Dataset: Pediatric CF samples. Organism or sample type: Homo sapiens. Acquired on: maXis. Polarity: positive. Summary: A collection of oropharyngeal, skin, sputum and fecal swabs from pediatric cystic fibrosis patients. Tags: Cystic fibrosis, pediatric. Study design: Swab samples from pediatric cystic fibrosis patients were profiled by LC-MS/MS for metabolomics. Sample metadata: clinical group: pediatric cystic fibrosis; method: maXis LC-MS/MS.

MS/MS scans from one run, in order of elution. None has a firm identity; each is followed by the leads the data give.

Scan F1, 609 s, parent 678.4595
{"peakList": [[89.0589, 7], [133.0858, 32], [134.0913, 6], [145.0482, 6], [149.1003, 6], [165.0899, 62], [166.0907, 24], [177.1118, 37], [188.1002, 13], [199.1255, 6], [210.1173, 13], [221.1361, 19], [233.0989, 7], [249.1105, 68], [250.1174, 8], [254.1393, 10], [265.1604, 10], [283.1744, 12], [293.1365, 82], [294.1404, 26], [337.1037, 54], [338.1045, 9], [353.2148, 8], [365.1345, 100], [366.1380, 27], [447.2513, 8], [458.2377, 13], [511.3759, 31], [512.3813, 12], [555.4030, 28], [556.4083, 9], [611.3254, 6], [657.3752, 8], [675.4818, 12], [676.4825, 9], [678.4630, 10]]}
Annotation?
By mass alone: 133.0858 C6H13O3+, 89.0589 C4H9O2+.

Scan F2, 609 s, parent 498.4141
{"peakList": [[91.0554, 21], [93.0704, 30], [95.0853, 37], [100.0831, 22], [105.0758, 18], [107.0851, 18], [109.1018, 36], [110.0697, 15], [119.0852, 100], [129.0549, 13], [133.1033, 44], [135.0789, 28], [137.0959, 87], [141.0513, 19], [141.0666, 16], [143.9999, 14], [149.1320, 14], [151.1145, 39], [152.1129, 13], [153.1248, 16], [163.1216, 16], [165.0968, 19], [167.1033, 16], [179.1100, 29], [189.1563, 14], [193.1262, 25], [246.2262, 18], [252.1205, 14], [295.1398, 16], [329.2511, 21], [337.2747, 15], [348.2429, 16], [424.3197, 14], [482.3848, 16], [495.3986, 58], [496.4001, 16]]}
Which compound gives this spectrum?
By mass alone: 149.1320 C11H17+, 137.0959 C9H13O+, 129.0549 C6H9O3+, 119.0852 C9H11+, 109.1018 C8H13+, 107.0851 C8H11+, 95.0853 C7H11+, 93.0704 C7H9+.

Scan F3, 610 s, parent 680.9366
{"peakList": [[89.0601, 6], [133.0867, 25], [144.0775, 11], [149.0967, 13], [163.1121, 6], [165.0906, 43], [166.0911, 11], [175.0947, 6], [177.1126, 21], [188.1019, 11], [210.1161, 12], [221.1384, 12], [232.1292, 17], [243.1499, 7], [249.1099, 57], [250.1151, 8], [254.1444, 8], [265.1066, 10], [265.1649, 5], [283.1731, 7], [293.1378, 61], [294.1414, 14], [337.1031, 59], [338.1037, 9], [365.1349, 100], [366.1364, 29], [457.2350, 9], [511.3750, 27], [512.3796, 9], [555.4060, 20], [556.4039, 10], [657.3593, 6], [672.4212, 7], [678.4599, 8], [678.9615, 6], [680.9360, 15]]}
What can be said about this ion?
By mass alone: 163.1121 C11H15O+, 89.0601 C4H9O2+.

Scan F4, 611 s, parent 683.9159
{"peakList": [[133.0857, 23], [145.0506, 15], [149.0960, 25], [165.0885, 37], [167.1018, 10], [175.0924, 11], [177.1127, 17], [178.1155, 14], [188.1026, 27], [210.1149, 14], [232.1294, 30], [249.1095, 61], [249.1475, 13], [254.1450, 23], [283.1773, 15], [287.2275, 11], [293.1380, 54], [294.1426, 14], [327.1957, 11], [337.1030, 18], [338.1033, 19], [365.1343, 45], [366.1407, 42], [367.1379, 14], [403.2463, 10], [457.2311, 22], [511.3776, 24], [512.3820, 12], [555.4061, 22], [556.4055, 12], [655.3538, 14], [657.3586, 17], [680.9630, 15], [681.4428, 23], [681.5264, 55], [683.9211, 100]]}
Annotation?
By mass alone: 149.0960 C10H13O+, 145.0506 C7H5N4+, 133.0857 C6H13O3+.

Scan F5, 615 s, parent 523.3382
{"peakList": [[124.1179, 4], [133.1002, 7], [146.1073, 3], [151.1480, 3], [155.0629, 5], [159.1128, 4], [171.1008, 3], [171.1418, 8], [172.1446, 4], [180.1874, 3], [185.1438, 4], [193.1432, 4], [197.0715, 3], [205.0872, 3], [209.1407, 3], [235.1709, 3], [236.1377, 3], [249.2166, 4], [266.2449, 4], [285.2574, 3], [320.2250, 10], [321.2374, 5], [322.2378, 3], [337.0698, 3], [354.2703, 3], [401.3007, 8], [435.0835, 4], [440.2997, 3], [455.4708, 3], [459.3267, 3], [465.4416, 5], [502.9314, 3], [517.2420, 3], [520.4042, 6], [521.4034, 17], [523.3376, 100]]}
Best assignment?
By mass alone: 159.1128 C7H15N2O2+, 151.1480 C11H19+.

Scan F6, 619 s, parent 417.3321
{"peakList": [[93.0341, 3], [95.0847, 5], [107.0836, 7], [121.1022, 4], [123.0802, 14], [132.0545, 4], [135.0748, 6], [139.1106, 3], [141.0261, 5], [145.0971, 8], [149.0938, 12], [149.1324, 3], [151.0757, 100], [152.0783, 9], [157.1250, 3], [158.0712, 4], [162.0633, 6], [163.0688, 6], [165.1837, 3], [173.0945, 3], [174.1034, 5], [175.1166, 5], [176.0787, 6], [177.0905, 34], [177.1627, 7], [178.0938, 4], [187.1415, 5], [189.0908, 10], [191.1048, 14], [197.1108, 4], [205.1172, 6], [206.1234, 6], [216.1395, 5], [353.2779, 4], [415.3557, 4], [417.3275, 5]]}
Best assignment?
By mass alone: 151.0757 C9H11O2+, 145.0971 C6H13N2O2+, 123.0802 C8H11O+, 95.0847 C7H11+.

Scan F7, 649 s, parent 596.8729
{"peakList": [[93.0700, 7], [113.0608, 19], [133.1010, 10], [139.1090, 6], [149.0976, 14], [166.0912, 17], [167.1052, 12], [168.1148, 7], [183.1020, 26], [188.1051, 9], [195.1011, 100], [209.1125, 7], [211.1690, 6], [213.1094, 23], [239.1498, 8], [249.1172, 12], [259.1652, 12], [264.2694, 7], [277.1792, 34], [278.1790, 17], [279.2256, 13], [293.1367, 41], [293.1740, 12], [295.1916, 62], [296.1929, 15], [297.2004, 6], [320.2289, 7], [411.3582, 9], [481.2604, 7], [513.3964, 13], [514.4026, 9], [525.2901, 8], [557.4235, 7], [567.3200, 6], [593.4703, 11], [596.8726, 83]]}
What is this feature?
By mass alone: 133.1010 C10H13+, 93.0700 C7H9+.

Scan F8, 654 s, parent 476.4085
{"peakList": [[81.0701, 5, "C6H9+"], [137.0604, 20, "C8H9O2+"], [138.0634, 6], [139.1035, 8], [141.0522, 8], [149.0947, 8], [151.0750, 54, "C9H11O2+"], [161.0592, 11, "C10H9O2+"], [165.0590, 15], [165.0917, 26, "C10H13O2+"], [167.0695, 100, "C9H11O3+"], [168.8550, 5], [177.0907, 16, "C11H13O2+"], [178.1372, 7], [179.0688, 16], [180.1129, 6], [185.1044, 7], [189.0937, 7], [189.1178, 6], [193.0868, 16], [194.0867, 6], [195.1002, 8], [207.1021, 49, "C12H15O3+"], [217.1226, 26, "C14H17O2+"], [220.2122, 6], [221.1158, 15], [231.1368, 6, "C15H19O2+"], [245.1476, 6], [277.1773, 5], [291.1906, 6], [305.2273, 6], [375.2885, 7, "C24H39O3+ loss of C6H15N"], [403.3223, 7], [431.3542, 33], [432.3566, 11], [474.3523, 9]]}
Which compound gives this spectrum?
Tentative composition C30H54NO3+. Estimated probability 0.82.

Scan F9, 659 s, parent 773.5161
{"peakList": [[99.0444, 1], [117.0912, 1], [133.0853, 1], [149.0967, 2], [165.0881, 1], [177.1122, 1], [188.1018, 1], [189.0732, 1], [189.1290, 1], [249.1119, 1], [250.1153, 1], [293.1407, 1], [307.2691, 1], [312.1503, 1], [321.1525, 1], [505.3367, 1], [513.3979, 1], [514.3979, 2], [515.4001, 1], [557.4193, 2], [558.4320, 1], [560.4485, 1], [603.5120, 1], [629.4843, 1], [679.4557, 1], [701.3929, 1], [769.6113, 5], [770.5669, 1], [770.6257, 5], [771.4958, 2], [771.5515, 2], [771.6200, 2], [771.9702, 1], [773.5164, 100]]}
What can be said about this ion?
By mass alone: 117.0912 C6H13O2+, 99.0444 C5H7O2+.

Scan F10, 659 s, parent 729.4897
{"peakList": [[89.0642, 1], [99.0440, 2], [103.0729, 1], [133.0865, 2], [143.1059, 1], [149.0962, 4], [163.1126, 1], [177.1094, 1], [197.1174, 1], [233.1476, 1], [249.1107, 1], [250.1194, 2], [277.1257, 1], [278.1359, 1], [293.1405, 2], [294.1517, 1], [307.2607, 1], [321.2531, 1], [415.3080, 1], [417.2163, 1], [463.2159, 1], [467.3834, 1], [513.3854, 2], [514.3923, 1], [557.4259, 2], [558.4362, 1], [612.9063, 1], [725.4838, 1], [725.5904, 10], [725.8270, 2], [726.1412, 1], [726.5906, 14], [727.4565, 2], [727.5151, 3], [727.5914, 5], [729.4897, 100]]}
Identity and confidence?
By mass alone: 149.0962 C10H13O+, 133.0865 C6H13O3+, 99.0440 C5H7O2+.

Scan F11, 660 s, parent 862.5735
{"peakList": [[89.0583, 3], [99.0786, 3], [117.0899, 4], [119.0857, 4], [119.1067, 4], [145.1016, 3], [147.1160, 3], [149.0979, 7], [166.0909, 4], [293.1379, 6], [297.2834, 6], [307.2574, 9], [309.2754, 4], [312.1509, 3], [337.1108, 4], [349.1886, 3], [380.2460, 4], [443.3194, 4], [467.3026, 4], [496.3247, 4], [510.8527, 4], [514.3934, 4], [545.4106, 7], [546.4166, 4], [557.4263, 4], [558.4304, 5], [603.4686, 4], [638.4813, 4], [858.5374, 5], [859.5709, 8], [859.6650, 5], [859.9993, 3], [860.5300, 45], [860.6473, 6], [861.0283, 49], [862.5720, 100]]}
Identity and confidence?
By mass alone: 147.1160 C11H15+, 145.1016 C11H13+, 119.1067 C6H15O2+, 119.0857 C9H11+.

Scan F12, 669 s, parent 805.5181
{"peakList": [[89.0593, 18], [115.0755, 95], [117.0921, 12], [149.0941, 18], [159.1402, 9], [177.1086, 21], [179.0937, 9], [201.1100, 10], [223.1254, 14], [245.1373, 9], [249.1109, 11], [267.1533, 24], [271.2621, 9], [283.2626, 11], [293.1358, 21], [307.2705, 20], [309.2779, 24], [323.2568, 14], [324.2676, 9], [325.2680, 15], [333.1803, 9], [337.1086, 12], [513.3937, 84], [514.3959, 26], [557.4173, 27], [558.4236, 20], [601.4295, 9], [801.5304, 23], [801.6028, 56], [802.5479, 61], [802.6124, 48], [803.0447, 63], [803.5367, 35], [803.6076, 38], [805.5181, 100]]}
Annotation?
By mass alone: 115.0755 C6H11O2+, 89.0593 C4H9O2+.

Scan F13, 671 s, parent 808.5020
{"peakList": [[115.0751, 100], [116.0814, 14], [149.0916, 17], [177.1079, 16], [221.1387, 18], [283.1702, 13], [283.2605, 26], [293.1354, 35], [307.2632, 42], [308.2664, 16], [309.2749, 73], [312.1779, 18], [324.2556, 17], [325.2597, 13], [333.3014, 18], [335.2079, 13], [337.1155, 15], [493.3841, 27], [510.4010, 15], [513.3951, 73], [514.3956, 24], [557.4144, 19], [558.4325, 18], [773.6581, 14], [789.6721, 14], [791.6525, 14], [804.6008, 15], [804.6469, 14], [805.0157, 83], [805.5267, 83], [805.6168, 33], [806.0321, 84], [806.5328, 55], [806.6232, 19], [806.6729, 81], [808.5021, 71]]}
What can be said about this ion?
By mass alone: 149.0916 C5H13N2O3+, 115.0751 C6H11O2+.

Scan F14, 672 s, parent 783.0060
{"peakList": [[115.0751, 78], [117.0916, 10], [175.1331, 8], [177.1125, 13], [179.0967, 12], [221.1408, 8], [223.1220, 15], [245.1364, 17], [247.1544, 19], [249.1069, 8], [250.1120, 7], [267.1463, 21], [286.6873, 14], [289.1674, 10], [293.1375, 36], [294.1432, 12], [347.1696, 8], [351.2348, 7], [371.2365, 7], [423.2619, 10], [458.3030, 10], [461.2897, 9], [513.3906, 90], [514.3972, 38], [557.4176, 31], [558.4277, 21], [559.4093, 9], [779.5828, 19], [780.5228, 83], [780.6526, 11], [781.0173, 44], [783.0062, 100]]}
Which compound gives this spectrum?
By mass alone: 117.0916 C6H13O2+, 115.0751 C6H11O2+.

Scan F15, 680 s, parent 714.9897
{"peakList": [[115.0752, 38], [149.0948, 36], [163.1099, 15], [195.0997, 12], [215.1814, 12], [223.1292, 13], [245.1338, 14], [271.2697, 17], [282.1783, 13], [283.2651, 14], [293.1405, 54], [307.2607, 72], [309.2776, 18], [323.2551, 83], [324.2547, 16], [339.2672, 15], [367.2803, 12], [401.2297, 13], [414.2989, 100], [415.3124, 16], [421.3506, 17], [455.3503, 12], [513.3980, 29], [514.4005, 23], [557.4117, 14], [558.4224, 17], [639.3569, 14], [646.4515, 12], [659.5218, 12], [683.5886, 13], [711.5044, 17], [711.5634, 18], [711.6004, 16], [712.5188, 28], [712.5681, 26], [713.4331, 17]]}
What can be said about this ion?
By mass alone: 115.0752 C6H11O2+.

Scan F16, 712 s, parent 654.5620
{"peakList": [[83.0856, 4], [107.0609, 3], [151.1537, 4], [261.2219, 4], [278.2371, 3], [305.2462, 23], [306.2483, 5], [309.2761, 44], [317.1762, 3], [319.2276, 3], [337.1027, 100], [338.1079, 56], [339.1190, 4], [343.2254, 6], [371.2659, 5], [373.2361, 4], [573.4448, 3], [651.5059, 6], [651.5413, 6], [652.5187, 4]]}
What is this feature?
The ion is C37H77NNaO6+. This ion alone may not settle the call.
